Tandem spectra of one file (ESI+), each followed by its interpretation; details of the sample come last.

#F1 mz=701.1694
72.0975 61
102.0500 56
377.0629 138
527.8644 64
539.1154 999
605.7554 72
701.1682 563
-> Neutral losses: C6H10O5 to 539.1154, C12H20O10 to 377.0629. Fragments: 539.1154 C25H24NaO12+, 377.0629 C19H14NaO7+. Tentative composition C31H34NaO17+. Estimated probability 0.77. tR 3.6 min.

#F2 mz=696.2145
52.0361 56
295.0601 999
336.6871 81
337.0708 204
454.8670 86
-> Tentative composition C31H38NO17+. Estimated probability 0.62. tR 3.6 min.

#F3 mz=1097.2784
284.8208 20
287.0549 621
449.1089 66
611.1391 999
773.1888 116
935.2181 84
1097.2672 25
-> Main product ions: 611.1391 C30H27O14+, 287.0549 C15H11O6+. [M]+ of C51H53O27; a weak lead is Cyanidin 3-(6'',6'''-dicaffeylsophoroside)-5-glucoside, O=C(C=Cc1ccc(O)c(O)c1)OCC1OC(OC2C(Oc3cc4c(OC5OC(CO)C(O)C(O)C5O)cc(O)cc4[o+]c3-c3ccc(O)c(O)c3)OC(COC(=O)C=Cc3ccc(O)c(O)c3)C(O)C2O)C(O)C(O)C1O or something close to it. Estimated probability 0.51. tR 3.7 min.
Possible structures for C51H53O27 [M]+ (probability): Gentiocyanin B, O=C(C=Cc1ccc(O)c(O)c1)OCC1OC(Oc2cc(-c3[o+]c4cc(O)cc(OC5OC(COC(=O)C=Cc6ccc(O)c(O)c6)C(O)C(O)C5O)c4cc3OC3OC(CO)C(O)C(O)C3O)ccc2O)C(O)C(O)C1O (27%) | Cyanidin 3-(6'',6'''-dicaffeylsophoroside)-5-glucoside, O=C(C=Cc1ccc(O)c(O)c1)OCC1OC(OC2C(Oc3cc4c(OC5OC(CO)C(O)C(O)C5O)cc(O)cc4[o+]c3-c3ccc(O)c(O)c3)OC(COC(=O)C=Cc3ccc(O)c(O)c3)C(O)C2O)C(O)C(O)C1O (10%) | COc1cc(C=CC(=O)OCC2OC(OC3C(Oc4cc5c(OC6OC(CO)C(O)C(O)C6O)cc(O)cc5[o+]c4-c4ccc(O)c(O)c4)OC(OC(=O)C=Cc4ccc(O)c(O)c4)C(O)C3O)C(O)C(O)C2O)ccc1O (7%) | O=C(C=Cc1ccc(O)c(O)c1)OCC1OC(Oc2cc(-c3[o+]c4cc(O)cc(OC5OC(COC(=O)C=Cc6ccc(O)cc6)C(O)C(O)C5O)c4cc3OC3OC(CO)C(O)C(O)C3O)cc(O)c2O)C(O)C(O)C1O (5%) | O=C(C=Cc1ccc(O)cc1)OCC1OC(Oc2cc(-c3[o+]c4cc(O)cc(OC5OC(COC(=O)C=Cc6ccc(O)c(O)c6)C(O)C(O)C5O)c4cc3OC3OC(CO)C(O)C(O)C3O)cc(O)c2O)C(O)C(O)C1O (5%) | none of these (46%)

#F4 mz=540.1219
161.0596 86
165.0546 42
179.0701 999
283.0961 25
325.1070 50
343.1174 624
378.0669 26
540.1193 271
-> Tentative formulas, best first: C20H30NO12S2+ (100% of fragment height). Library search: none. tR 3.9 min.

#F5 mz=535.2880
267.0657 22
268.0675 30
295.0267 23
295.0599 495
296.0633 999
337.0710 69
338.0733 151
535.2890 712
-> Ion formula C27H44NaO9+; adduct and structure open. This ion alone may not settle the call. Some main peaks are unassigned, so the spectrum may be mixed. tR 3.9 min.

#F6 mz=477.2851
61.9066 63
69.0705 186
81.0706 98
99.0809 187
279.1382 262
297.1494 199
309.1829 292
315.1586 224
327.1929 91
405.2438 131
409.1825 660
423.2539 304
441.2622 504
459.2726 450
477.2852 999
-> Neutral losses: 3 H2O to 423.2539. Main product ions: 459.2726 C27H39O6+, 441.2622 C27H37O5+, 423.2539 C27H35O4+. Ion formula C27H41O7+; adduct and structure open. Estimated probability 0.97. tR 3.9 min.

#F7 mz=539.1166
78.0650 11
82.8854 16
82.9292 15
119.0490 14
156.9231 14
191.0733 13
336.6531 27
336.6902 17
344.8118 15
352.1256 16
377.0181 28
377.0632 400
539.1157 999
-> Neutral losses: C6H10O5 to 377.0632. Tentative composition C25H24NaO12+. Estimated probability 0.79. tR 4.3 min.

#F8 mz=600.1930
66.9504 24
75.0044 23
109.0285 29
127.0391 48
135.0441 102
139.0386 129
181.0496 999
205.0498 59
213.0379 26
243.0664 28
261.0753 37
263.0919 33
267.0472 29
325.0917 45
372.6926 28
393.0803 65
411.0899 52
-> Tentative composition C26H34NO15+. Estimated probability 0.82. tR 4.3 min.

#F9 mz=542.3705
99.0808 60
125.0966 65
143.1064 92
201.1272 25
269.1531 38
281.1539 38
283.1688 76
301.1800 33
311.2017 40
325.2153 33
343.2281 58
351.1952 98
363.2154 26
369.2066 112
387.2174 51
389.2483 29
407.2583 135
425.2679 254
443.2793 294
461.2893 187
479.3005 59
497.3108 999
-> Neutral losses: C2H7N to 497.3108. Small ions: 125.0966 C8H13O+, 99.0808 C6H11O+. No confident formula. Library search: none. tR 4.4 min.

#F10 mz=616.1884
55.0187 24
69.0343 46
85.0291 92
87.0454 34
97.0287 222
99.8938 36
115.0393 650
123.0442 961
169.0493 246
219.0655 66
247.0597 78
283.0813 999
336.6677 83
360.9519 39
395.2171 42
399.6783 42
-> Main product ions: 283.0813 C13H15O7+, 123.0442 C7H7O2+. Tentative composition C26H34NO16+. Estimated probability 0.67. tR 4.6 min.

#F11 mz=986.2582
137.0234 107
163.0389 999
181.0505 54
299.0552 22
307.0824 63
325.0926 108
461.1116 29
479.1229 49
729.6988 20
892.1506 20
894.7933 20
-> Tentative composition C45H48NO24+. Estimated probability 0.78. tR 4.6 min.

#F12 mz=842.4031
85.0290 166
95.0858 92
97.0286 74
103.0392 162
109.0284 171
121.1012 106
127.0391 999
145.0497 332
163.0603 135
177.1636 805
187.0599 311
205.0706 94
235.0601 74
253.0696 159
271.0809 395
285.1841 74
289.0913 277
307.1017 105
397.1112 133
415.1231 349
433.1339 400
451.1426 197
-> Small ions: 127.0391 C6H7O3+, 121.1012 C9H13+, 103.0392 C4H7O3+, 95.0858 C7H11+, 85.0290 C4H5O2+. No confident formula. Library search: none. tR 4.7 min.

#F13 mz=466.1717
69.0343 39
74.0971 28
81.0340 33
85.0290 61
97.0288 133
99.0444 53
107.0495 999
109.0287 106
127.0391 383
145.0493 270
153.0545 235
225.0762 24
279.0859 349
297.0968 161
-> [M+NH4]+ of C22H24O10; a weak lead is O=C(Cc1ccc(O)cc1)OC1C(O)C(O)C(O)C(O)C1OC(=O)Cc1ccc(O)cc1 or something close to it. Likely class: Organooxygen compounds. Estimated probability 0.51. tR 4.7 min.

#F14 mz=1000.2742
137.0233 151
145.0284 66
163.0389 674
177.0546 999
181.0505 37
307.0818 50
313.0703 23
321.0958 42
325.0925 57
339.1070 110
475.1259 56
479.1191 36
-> Tentative composition C46H50NO24+. Estimated probability 0.76. tR 4.8 min.

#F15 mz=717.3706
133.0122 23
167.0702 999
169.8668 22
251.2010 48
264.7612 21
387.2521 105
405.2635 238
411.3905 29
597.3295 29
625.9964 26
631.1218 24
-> Tentative formulas, best first: C35H57O15+ (70% of fragment height). The first would be C35H56O15 as [M+H]+. Under C35H57O15+: fragment formulas: 405.2635 C24H37O5+, 167.0702 C9H11O3+. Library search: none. tR 5.0 min.

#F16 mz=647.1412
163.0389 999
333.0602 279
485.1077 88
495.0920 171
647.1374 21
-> C33H27O14+; most likely C33H26O14 as [M+H]+. No structure assigned. Estimated probability 0.82. tR 5.0 min.

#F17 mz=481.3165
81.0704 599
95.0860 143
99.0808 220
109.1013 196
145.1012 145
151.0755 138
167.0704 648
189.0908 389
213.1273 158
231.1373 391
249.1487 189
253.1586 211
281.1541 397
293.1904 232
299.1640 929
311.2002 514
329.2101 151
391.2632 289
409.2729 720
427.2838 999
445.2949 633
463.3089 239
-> Neutral losses: 2 H2O to 445.2949, 3 H2O to 427.2838. Small ions: 145.1012 C11H13+, 109.1013 C8H13+, 99.0808 C6H11O+, 95.0860 C7H11+, 81.0704 C6H9+. No confident formula. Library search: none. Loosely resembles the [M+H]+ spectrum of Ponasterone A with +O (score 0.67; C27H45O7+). tR 5.2 min.

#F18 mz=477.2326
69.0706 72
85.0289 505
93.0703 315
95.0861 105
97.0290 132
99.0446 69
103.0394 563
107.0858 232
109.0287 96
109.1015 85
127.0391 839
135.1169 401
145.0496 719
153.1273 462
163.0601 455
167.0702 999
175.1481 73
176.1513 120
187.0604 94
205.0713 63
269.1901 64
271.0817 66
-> Neutral losses: C12H20O10 to 153.1273. Assigned ions: 167.0702 C9H11O3+, 127.0391 C6H7O3+. C22H37O11+; most likely C22H36O11 as [M+H]+. No structure assigned. Estimated probability 0.81. tR 5.3 min.

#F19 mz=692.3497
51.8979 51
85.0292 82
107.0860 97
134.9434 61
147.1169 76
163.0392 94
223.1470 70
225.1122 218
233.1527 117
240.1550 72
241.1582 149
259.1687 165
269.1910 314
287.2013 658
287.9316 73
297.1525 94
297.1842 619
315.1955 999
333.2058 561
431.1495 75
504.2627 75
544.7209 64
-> C32H54NO15+; most likely C32H50O15 as [M+NH4]+. No structure assigned. Estimated probability 0.76. tR 5.3 min.

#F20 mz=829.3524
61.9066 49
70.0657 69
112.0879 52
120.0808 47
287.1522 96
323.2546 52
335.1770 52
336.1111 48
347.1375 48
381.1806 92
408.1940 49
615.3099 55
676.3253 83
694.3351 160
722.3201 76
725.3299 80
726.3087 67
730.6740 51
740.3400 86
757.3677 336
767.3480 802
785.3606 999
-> Neutral losses: CO2 to 785.3606. Small ions: 70.0657 C4H8N+. No confident formula. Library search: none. tR 5.4 min.

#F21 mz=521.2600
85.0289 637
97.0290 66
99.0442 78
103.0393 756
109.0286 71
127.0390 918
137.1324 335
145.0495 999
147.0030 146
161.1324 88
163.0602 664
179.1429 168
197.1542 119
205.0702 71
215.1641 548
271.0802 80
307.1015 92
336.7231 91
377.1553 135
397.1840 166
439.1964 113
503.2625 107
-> Neutral losses: C12H20O10 to 197.1542. C24H41O12+; most likely C24H40O12 as [M+H]+. No structure assigned. Estimated probability 0.84. tR 5.5 min.

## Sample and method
Sample origin: Cochliostema odoratissimum
Instrument: Orbitrap Fusion
Study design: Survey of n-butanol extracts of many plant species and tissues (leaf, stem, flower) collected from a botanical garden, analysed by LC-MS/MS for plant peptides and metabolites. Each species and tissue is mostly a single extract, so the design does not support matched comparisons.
Material: leaf
Setting: botanical garden, adult live plants
Project: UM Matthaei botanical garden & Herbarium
Keywords: Plant peptides
